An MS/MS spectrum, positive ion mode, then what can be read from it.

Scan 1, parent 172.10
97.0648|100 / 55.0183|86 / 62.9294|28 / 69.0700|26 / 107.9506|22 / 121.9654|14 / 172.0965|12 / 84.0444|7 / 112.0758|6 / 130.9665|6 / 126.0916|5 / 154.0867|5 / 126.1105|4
No formula scored well. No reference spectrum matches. Observed at 7.1 min.

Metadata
Organism: Homo sapiens
Acquired on: Q Exactive
Extract: chloroform/methanol/water (1:3:1)
Smoking: NonSmoker
Clinical group: resistant hypertension patients
Method: pHILIC, Q Exactive, positive mode MS/MS
Material: urine
Study: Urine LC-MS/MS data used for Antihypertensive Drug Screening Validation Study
